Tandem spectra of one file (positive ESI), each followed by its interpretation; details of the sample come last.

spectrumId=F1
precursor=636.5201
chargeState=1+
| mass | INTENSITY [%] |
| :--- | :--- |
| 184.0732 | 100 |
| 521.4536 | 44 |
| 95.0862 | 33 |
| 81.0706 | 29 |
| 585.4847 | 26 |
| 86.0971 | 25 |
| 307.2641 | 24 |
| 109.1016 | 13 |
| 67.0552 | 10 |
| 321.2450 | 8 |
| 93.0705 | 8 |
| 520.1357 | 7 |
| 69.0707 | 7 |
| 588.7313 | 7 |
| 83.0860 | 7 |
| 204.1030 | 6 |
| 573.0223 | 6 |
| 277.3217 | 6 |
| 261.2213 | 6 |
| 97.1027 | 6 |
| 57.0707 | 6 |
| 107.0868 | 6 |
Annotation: Fragments with one fitting formula: 109.1016 C8H13+, 95.0862 C7H11+, 93.0705 C7H9+, 86.0971 C5H12N+, 83.0860 C6H11+, 81.0706 C6H9+, 69.0707 C5H9+, 67.0552 C5H7+, 57.0707 C4H9+. RT = 16.8 min

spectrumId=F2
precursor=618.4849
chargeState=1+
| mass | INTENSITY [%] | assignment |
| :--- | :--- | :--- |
| 264.2686 | 100 | C18H34N+ |
| 600.4753 | 64 | C34H67NO5P+ |
| 520.5090 | 21 | C34H66NO2+ |
| 502.4983 | 7 |  |
| 618.4861 | 7 | C34H69NO6P+ precursor |
| 280.2633 | 5 |  |
Annotation: Probably CerP 34:1;O2, C34H68NO6P, as [M+H]+. (p = 0.76). RT = 16.9 min

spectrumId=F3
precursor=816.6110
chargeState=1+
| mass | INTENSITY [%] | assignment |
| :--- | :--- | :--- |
| 184.0735 | 100 |  |
| 86.0970 | 14 | C5H12N+ |
| 185.0771 | 9 |  |
| 125.0001 | 6 |  |
Annotation: Ion formula probably C45H87NO9P+. RT = 16.9 min

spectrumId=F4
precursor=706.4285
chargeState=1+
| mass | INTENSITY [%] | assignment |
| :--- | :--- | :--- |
| 184.0734 | 100 |  |
| 706.4247 | 14 | C35H65NO11P+ precursor |
| 185.0770 | 13 |  |
| 86.0971 | 11 | C5H12N+ |
| 186.0778 | 10 |  |
| 688.4183 | 7 |  |
| 124.9999 | 5 |  |
| 71.0573 | 5 |  |
Annotation: Ion formula probably C35H65NO11P+. RT = 16.7 min

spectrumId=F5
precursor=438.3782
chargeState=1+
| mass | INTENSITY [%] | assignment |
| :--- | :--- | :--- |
| 239.1490 | 100 | C10H23O6+ |
| 89.0603 | 66 |  |
| 70.9691 | 66 |  |
| 421.3544 | 54 | C23H49O6+ |
| 438.3798 | 43 | C23H52NO6+ precursor |
| 133.0862 | 31 |  |
| 70.9649 | 15 |  |
| 184.0735 | 6 |  |
| 399.1398 | 5 |  |
| 256.1964 | 5 |  |
| 240.7870 | 5 |  |
| 77.9521 | 4 |  |
Annotation: Likely formula C23H48O6 ([M+NH4]+, ion C23H52NO6+). Likely class: Organooxygen compounds. (p = 0.83). RT = 16.8 min.
Candidates for C23H48O6 [M+NH4]+, with the chance of each: 2-[2-[2-[2-(2-tridecoxyethoxy)ethoxy]ethoxy]ethoxy]ethanol, CCCCCCCCCCCCCOCCOCCOCCOCCOCCO: 0.25 | other: 0.75

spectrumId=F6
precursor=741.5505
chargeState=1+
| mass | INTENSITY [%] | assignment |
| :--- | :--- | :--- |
| 741.5524 | 100 | C39H79N2NaO7P+ precursor |
| 184.0734 | 49 |  |
| 558.4852 | 32 |  |
| 86.0970 | 32 | C5H12N+ |
| 146.9818 | 21 | C2H5NaO4P+ |
| 528.4759 | 8 | C33H63NNaO2+ |
| 206.0561 | 5 | C5H14NNaO4P+ |
| 185.0774 | 2 |  |
| 71.0739 | 2 |  |
| 104.1077 | 2 | C5H14NO+ |
| 125.0004 | 2 |  |
Annotation: Ion formula probably C39H79N2NaO7P+. (p = 0.77). RT = 16.8 min

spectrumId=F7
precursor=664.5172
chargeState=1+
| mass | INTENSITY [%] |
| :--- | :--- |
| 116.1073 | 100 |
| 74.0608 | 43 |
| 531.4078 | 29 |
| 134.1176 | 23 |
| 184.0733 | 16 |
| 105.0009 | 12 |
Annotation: Fragments with one fitting formula: 134.1176 C6H16NO2+, 116.1073 C6H14NO+, 74.0608 C3H8NO+. RT = 16.6 min

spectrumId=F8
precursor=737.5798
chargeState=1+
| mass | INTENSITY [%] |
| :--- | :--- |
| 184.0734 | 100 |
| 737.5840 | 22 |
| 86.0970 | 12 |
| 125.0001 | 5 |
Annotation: Fragments with one fitting formula: 86.0970 C5H12N+. Tentative formulas, best first: C39H82N2O8P+ 0.78. If right, neutral C39H81N2O8P, [M+H]+. RT = 16.5 min

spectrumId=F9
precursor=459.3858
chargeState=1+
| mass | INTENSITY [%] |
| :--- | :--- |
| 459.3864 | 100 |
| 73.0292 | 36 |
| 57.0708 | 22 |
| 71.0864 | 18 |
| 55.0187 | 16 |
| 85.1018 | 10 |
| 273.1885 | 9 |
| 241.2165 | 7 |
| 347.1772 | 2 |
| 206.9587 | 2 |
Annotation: Fragments with one fitting formula: 85.1018 C6H13+, 73.0292 C3H5O2+, 71.0864 C5H11+, 57.0708 C4H9+, 55.0187 C3H3O+. Tentative formulas, best first: C27H55O3S+ 0.49. RT = 16.6 min

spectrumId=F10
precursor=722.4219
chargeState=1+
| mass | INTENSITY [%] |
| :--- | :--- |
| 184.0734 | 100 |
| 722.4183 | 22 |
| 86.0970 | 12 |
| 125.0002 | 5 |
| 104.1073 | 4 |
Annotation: Fragments with one fitting formula: 86.0970 C5H12N+. Tentative formulas, best first: C35H65NO12P+ 0.25. RT = 16.5 min

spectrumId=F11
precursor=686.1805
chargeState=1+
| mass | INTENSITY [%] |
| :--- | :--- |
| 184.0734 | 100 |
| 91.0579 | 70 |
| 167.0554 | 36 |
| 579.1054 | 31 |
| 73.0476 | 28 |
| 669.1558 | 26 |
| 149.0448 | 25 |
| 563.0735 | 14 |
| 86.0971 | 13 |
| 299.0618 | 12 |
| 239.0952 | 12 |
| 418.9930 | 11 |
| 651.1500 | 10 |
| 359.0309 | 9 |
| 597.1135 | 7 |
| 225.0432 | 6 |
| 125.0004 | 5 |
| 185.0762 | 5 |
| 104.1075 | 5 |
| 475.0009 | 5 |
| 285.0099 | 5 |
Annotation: Likely siloxane background ion. This scan alone may not settle the call. (p = 0.93). RT = 16.6 min

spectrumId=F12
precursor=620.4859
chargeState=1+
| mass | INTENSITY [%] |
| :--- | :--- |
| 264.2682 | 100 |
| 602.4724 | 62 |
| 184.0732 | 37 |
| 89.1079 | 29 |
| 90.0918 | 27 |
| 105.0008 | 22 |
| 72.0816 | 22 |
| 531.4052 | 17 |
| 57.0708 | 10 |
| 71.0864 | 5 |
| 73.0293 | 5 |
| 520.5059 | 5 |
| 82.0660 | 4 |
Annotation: Fragments with one fitting formula: 90.0918 C4H12NO+, 89.1079 C4H13N2+, 72.0816 C4H10N+, 57.0708 C4H9+. RT = 16.7 min

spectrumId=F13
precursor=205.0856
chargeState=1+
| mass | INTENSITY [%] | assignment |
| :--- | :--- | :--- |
| 149.0234 | 100 | C8H5O3+ |
| 57.0708 | 18 | C4H9+ |
| 87.0447 | 15 | C4H7O2+ |
| 188.0712 | 6 |  |
Annotation: [M+H-H2O]+ of C12H14O4; probably Monobutyl phthalate, CCCCOC(=O)c1ccccc1C(=O)O or a near isomer. (p = 0.82). RT = 16.5 min.
Candidates for C12H14O4 [M+H-H2O]+, with the chance of each: Monobutyl phthalate, CCCCOC(=O)c1ccccc1C(=O)O: 0.33 | other: 0.67

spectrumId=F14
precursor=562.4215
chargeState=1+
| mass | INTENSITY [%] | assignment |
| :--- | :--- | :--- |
| 264.2689 | 100 | C18H34N+ |
| 544.4133 | 77 | C30H59NO5P+ |
| 70.9882 | 65 |  |
| 184.0738 | 27 |  |
| 464.4472 | 12 | C30H58NO2+ |
| 224.2019 | 6 | C14H26NO+ |
| 427.1546 | 6 |  |
| 401.2223 | 6 |  |
| 302.8392 | 6 |  |
| 358.2561 | 5 |  |
| 84.1199 | 5 |  |
| 150.9468 | 5 |  |
| 75.0221 | 4 |  |
Annotation: A weak lead: CerP 30:1;O2, C30H60NO6P, [M+H]+. (p = 0.52). RT = 16.8 min

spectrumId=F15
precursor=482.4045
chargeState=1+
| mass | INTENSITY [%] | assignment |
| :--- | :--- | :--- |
| 89.0604 | 100 |  |
| 482.4050 | 93 | C25H56NO7+ precursor |
| 283.1755 | 68 | C12H27O7+ |
| 133.0863 | 40 |  |
| 465.3795 | 37 | C25H53O7+ |
| 184.0737 | 9 |  |
| 99.9719 | 7 |  |
| 155.1602 | 6 |  |
Annotation: Likely formula C25H52O7 ([M+NH4]+, ion C25H56NO7+). (p = 0.89). RT = 16.8 min.
Candidates for C25H52O7 [M+NH4]+, with the chance of each: CCCCCCCCCCCCCOCCOCCOCCOCCOCCOCCO: 0.28 | CCCCCCCCCCCC(C)OCCOCCOCCOCCOCCOCCO (in silico): 0.06 | other: 0.66

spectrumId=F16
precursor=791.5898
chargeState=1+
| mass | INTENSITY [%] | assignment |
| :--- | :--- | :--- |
| 184.0734 | 100 |  |
| 86.0970 | 15 | C5H12N+ |
| 125.0001 | 14 |  |
| 272.0891 | 13 |  |
| 273.0926 | 7 | C19H13O2+ |
| 185.0769 | 6 |  |
| 60.0817 | 5 | C3H10N+ |
Annotation: Ion formula probably C42H84N2O9P+. (p = 0.58). RT = 16.8 min

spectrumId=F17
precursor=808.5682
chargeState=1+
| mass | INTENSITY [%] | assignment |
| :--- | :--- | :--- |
| 184.0733 | 100 |  |
| 808.5718 | 18 | C42H83NO11P+ precursor |
| 86.0970 | 12 | C5H12N+ |
| 124.9999 | 5 |  |
Annotation: Tentatively CCCCCCCCCCCCCCCC(=O)OCC(COP(=O)([O-])OCC[N+](C)(C)C)OC(=O)CCCCCCCC1OOC(CCCCCCCC)O1 or a related isomer (C42H82NO11P, [M+H]+). (p = 0.52). RT = 16.7 min

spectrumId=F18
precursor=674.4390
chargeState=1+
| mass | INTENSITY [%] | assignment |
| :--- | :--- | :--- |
| 184.0734 | 100 |  |
| 674.4396 | 44 | C35H65NO9P+ precursor |
| 86.0970 | 12 | C5H12N+ |
| 124.9999 | 5 |  |
Annotation: Ion formula probably C35H65NO9P+. (p = 0.90). RT = 16.7 min

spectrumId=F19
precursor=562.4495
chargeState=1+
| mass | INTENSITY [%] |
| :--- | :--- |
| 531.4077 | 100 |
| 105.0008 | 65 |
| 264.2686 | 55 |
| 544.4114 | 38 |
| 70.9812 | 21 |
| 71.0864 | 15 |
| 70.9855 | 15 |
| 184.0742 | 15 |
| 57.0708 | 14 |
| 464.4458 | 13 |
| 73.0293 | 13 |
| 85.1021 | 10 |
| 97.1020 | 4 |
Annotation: Fragments with one fitting formula: 85.1021 C6H13+, 73.0293 C3H5O2+, 71.0864 C5H11+. RT = 16.6 min

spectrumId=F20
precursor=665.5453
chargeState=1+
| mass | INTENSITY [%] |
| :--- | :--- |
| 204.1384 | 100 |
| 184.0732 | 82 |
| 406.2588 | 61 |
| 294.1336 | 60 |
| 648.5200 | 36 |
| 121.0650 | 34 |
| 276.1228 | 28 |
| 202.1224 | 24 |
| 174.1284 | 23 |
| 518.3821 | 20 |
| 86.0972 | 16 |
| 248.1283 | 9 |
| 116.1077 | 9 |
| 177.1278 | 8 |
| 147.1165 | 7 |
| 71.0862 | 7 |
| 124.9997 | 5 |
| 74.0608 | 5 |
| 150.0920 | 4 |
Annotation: Fragments with one fitting formula: 174.1284 C12H16N+, 121.0650 C8H9O+, 116.1077 C6H14NO+, 86.0972 C5H12N+, 71.0862 C5H11+. RT = 16.6 min

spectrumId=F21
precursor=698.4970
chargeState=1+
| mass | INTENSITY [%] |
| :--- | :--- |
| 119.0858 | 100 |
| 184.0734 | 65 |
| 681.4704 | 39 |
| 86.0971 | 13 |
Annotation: Fragments with one fitting formula: 119.0858 C9H11+, 86.0971 C5H12N+. Tentative formulas, best first: C35H73NO10P+ 0.34; C40H69NNaO7+ 0.14. RT = 16.9 min

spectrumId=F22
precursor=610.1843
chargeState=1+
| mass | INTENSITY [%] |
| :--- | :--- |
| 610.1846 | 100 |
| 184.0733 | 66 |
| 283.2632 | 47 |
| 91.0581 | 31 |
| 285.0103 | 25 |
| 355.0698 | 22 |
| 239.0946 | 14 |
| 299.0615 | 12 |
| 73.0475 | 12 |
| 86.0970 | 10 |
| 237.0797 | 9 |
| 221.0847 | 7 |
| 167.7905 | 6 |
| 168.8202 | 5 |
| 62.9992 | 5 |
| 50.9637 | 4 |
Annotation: Likely siloxane background ion. This scan alone may not settle the call. (p = 0.93). RT = 16.8 min

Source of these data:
Acquired on: Q Exactive
Preparation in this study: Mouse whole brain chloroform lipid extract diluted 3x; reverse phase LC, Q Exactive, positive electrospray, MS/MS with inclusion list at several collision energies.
Sample: method: reverse phase LC, Q Exactive, positive mode; run type: standard; material: lipid standard mix
Title: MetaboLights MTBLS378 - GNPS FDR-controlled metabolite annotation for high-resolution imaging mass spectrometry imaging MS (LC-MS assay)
